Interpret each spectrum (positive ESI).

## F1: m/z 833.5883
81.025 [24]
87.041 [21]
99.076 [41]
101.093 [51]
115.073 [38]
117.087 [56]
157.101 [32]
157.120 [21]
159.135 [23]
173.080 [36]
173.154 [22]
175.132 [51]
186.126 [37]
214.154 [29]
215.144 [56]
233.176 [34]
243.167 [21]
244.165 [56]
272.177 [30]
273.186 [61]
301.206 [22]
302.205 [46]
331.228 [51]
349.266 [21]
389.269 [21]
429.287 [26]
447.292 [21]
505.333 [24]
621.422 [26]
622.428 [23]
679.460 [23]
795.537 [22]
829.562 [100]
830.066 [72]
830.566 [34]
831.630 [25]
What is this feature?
Best ion formula, uncertain: C48H83NO8P+. What was isolated is the M+1 isotope of that ion. It comes off at 6.5 min.

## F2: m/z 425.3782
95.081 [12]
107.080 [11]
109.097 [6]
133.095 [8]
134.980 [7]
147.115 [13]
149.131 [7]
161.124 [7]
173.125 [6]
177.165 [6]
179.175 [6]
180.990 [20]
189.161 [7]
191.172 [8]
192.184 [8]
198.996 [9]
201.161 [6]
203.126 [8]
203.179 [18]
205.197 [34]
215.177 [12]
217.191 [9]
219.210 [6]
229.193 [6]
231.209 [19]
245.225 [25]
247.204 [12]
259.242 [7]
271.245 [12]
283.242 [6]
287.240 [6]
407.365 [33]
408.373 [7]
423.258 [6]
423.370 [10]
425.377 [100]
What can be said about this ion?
Composition C30H49O+; not identified further. It comes off at 6.5 min.

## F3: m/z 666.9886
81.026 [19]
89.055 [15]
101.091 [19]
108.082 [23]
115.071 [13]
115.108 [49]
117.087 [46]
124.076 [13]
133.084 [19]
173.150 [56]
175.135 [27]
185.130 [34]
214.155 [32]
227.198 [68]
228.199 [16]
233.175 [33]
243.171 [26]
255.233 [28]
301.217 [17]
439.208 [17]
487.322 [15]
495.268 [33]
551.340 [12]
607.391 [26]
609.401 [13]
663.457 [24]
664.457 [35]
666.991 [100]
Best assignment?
Small ions: 124.076 C7H10NO+, 108.082 C7H10N+. It comes off at 6.6 min.

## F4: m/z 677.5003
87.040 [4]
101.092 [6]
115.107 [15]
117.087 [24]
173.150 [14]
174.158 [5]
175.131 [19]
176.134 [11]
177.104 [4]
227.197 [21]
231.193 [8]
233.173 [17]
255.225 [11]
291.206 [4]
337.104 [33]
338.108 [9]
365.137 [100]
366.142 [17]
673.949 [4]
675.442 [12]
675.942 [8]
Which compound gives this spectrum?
Best ion formula, uncertain: C37H70N2NaO7+. A better scan would help confirm this. It comes off at 6.6 min.

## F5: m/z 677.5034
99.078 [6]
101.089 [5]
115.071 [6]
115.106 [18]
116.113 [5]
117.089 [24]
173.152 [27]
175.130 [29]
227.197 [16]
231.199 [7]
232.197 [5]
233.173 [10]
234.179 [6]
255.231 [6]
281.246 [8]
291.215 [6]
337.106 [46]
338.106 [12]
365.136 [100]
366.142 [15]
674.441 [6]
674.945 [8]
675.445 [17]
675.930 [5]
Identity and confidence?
Best ion formula, uncertain: C37H70N2NaO7+. A better scan would help confirm this. It comes off at 6.6 min.

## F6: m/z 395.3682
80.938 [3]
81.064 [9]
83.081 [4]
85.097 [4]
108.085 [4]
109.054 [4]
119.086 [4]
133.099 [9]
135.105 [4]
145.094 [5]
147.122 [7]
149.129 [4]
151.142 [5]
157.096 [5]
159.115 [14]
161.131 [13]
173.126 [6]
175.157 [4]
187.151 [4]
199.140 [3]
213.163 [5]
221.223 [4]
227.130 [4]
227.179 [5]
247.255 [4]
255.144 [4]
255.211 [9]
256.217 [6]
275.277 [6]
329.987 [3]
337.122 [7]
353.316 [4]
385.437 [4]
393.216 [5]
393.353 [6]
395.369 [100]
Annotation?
Best ion formula, uncertain: C29H47+. A better scan would help confirm this. It comes off at 6.7 min.

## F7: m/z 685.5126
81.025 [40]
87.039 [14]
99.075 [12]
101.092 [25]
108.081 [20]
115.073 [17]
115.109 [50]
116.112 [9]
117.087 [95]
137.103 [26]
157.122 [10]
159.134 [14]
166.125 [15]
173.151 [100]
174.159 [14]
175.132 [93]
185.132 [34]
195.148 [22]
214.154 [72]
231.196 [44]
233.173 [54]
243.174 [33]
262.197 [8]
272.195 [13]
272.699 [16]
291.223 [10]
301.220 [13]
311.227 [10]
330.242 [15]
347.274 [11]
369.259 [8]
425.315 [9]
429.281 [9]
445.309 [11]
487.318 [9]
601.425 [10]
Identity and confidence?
Small ions: 174.159 C8H20N3O+, 108.081 C7H10N+. It comes off at 6.8 min.

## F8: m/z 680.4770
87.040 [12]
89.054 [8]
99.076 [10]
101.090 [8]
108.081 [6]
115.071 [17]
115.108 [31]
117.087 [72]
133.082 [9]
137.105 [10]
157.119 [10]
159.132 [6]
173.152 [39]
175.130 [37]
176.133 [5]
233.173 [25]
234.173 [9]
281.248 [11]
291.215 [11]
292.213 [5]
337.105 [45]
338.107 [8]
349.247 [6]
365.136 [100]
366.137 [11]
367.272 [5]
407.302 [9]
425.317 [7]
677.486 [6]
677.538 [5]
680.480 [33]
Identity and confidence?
Best ion formula, uncertain: C42H67NO4P+. Another ion of the same compound would help confirm this. Some main peaks are unassigned, so the spectrum may be mixed. It comes off at 6.8 min.

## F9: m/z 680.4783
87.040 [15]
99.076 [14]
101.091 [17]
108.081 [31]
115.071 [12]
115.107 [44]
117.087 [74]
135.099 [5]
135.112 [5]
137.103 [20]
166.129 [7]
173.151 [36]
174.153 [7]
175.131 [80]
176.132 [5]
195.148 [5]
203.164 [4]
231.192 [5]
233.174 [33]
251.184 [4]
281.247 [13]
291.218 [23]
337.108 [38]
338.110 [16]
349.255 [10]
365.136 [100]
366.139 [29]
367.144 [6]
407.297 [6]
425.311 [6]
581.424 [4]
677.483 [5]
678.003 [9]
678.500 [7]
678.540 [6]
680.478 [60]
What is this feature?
Best ion formula, uncertain: C42H67NO4P+. Another ion of the same compound would help confirm this. It comes off at 6.8 min.

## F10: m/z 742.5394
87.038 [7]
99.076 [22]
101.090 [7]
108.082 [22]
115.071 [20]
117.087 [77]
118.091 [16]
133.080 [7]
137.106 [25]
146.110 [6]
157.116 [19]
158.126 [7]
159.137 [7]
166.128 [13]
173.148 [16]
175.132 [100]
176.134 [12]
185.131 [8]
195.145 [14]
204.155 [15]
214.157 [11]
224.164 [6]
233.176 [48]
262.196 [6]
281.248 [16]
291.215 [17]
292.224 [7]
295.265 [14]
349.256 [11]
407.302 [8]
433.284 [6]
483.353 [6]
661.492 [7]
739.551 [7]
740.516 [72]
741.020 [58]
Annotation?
Small ions: 158.126 C7H16N3O+, 108.082 C7H10N+. It comes off at 7.0 min.

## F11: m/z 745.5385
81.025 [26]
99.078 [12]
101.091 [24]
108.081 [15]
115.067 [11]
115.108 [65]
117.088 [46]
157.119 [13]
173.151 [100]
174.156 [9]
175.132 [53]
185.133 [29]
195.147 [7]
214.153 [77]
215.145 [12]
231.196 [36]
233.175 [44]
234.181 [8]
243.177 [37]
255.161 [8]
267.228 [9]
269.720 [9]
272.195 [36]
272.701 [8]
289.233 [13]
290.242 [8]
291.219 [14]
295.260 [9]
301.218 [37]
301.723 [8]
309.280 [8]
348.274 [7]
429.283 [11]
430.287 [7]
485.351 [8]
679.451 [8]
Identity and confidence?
Small ions: 108.081 C7H10N+. It comes off at 7.2 min.

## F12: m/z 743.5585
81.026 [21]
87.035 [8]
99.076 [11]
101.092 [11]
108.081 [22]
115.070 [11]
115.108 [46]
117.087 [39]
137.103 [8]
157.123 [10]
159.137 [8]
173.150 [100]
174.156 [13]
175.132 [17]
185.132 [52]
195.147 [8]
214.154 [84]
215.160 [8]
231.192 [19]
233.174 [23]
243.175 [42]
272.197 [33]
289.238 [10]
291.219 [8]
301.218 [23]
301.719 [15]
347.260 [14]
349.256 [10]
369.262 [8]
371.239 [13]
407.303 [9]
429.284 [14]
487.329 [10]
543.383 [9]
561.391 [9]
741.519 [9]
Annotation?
Small ions: 157.123 C9H17O2+, 108.081 C7H10N+. It comes off at 7.2 min.

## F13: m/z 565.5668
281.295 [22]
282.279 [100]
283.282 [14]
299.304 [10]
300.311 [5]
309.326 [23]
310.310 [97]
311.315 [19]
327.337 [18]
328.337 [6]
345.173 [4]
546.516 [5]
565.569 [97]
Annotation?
Likely N-[2-(hexadecanoylamino)ethyl]octadecanamide, CCCCCCCCCCCCCCCCCC(=O)NCCNC(=O)CCCCCCCCCCCCCCC or a close isomer (C36H72N2O2, [M+H]+). It comes off at 7.4 min.
Peak assignments: 281.295: C18H37N2+ | 282.279: C18H36NO+ | 299.304: C18H39N2O+ | 309.326: C20H41N2+ | 310.310: C20H40NO+ | 327.337: C20H43N2O+ | 565.569: C36H73N2O2+ precursor
Ranked candidates for C36H72N2O2 [M+H]+: 72% N-[2-(hexadecanoylamino)ethyl]octadecanamide, CCCCCCCCCCCCCCCCCC(=O)NCCNC(=O)CCCCCCCCCCCCCCC | 28% other

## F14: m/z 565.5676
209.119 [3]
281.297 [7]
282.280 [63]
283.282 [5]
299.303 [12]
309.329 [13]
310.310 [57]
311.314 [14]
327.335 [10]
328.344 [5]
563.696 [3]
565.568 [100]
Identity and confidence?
Tentatively N-[2-(hexadecanoylamino)ethyl]octadecanamide, CCCCCCCCCCCCCCCCCC(=O)NCCNC(=O)CCCCCCCCCCCCCCC or a related isomer (C36H72N2O2, [M+H]+). It comes off at 7.4 min.
Peak assignments: 282.280: C18H36NO+ | 299.303: C18H39N2O+ | 310.310: C20H40NO+ | 327.335: C20H43N2O+ | 565.568: C36H73N2O2+ precursor
Ranked candidates for C36H72N2O2 [M+H]+: 61% N-[2-(hexadecanoylamino)ethyl]octadecanamide, CCCCCCCCCCCCCCCCCC(=O)NCCNC(=O)CCCCCCCCCCCCCCC | 39% other

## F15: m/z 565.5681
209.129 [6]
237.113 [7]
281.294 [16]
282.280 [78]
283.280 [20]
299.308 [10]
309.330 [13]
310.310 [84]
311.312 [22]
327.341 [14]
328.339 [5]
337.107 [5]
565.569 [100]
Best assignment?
Likely N-[2-(hexadecanoylamino)ethyl]octadecanamide, CCCCCCCCCCCCCCCCCC(=O)NCCNC(=O)CCCCCCCCCCCCCCC or a close isomer (C36H72N2O2, [M+H]+). A better scan would help confirm this. It comes off at 7.4 min.
Peak assignments: 281.294: C18H37N2+ | 282.280: C18H36NO+ | 310.310: C20H40NO+ | 565.569: C36H73N2O2+ precursor
Ranked candidates for C36H72N2O2 [M+H]+: 74% N-[2-(hexadecanoylamino)ethyl]octadecanamide, CCCCCCCCCCCCCCCCCC(=O)NCCNC(=O)CCCCCCCCCCCCCCC | 26% other

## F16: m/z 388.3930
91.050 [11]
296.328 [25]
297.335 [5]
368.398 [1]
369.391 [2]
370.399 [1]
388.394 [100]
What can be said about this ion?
Likely N-Benzyldimethylstearyl ammonium, CCCCCCCCCCCCCCCCCC[N+](C)(C)Cc1ccccc1 or a close isomer (C27H50N, [M]+). Likely class: Benzene and substituted derivatives. A better scan would help confirm this. It comes off at 7.4 min.
Peak assignments: 296.328: C20H42N+ (loss of C7H8) | 388.394: C27H50N+ precursor
Ranked candidates for C27H50N [M]+: 31% N-Benzyldimethylstearyl ammonium, CCCCCCCCCCCCCCCCCC[N+](C)(C)Cc1ccccc1 | 6% benzyl-methyl-octyl-undecylazanium, CCCCCCCCCCC[N+](C)(CCCCCCCC)Cc1ccccc1 | 3% benzyl-dimethyl-octadecan-3-ylazanium, CCCCCCCCCCCCCCCC(CC)[N+](C)(C)Cc1ccccc1 | 3% benzyl-dimethyl-octadecan-2-ylazanium, CCCCCCCCCCCCCCCCC(C)[N+](C)(C)Cc1ccccc1 | 57% other

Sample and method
Organism or sample type: Homo sapiens
MS platform: maXis
Study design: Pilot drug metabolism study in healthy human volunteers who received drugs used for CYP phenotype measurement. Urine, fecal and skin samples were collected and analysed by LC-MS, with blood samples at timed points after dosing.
This injection: material: skin; clinical group: healthy
Data set: DrugMetabolism
